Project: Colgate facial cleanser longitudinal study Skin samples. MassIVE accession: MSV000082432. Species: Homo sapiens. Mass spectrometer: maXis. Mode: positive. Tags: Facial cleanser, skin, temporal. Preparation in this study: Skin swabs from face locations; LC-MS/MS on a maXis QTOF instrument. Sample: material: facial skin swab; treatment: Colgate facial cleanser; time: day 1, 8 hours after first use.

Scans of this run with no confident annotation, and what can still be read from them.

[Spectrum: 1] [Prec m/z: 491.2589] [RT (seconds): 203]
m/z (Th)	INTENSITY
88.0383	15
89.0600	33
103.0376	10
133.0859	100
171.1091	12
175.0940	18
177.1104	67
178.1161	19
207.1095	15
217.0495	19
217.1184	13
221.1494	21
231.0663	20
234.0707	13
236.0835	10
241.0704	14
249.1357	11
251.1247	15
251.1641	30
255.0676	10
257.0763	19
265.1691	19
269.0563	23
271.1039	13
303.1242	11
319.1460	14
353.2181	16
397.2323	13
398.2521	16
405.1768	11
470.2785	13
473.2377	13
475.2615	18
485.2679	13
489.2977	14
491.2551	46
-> Small ions: 103.0376 C4H7O3+, 89.0600 C4H9O2+, 88.0383 C3H6NO2+. Often a marker: 89.0600 (polyethylene glycol unit); isomers are possible.

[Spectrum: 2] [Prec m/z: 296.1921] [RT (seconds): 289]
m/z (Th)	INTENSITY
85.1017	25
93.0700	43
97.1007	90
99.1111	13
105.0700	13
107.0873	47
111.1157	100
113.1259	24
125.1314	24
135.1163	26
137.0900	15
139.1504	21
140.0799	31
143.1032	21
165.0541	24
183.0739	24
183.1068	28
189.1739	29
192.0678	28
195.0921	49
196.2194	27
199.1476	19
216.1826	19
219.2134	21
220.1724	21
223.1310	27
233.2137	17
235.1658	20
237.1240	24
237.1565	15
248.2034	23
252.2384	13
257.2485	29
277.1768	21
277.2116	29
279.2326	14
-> Small ions: 125.1314 C9H17+, 111.1157 C8H15+, 97.1007 C7H13+, 93.0700 C7H9+, 85.1017 C6H13+.

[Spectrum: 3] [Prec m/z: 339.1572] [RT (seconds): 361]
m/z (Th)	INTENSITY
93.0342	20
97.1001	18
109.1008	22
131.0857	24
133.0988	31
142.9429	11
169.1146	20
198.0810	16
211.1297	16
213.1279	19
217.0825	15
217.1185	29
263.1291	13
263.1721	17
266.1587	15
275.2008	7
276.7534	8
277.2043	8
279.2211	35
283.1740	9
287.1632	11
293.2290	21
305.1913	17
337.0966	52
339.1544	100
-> Small ions: 131.0857 C10H11+, 109.1008 C8H13+, 97.1001 C7H13+, 93.0342 C6H5O+.

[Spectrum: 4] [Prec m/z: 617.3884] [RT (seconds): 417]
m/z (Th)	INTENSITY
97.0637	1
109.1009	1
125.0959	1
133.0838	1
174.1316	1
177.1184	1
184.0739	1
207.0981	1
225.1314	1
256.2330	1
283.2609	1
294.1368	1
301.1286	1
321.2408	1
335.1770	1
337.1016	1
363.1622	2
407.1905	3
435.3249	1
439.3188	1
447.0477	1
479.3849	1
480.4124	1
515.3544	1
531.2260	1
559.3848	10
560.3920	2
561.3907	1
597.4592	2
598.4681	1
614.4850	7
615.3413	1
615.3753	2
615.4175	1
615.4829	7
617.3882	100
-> Small ions: 109.1009 C8H13+.

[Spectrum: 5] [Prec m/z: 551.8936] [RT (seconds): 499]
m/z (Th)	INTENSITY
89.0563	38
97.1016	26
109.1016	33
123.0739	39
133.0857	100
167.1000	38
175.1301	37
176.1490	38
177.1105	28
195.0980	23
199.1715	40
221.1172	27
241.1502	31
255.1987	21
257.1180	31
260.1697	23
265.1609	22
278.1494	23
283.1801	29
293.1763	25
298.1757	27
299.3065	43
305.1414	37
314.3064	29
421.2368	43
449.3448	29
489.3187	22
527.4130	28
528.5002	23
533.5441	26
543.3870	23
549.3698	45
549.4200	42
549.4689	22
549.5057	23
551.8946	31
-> Small ions: 109.1016 C8H13+, 97.1016 C7H13+.

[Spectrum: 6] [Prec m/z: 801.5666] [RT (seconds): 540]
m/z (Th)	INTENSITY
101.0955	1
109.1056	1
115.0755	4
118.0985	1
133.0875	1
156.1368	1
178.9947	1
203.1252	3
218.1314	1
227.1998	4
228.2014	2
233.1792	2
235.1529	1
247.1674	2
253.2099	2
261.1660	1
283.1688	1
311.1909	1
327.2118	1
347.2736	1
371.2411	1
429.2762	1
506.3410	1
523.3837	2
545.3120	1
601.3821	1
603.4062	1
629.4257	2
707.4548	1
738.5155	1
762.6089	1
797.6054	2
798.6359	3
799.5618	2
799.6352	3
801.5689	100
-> Tentative composition C42H82NaO12+. A better scan would help confirm this.

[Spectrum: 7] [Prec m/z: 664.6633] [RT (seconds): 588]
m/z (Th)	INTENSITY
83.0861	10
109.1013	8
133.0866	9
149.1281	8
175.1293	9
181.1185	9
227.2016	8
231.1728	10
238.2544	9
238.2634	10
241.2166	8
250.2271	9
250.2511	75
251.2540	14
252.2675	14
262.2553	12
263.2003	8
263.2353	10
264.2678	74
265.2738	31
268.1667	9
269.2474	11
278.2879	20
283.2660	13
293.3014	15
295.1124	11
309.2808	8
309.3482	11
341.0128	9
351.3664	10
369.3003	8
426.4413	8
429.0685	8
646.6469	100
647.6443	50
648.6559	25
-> Tentative formulas, best first: C43H86NO3+ (60% of fragment height). Small ions: 109.1013 C8H13+, 83.0861 C6H11+.
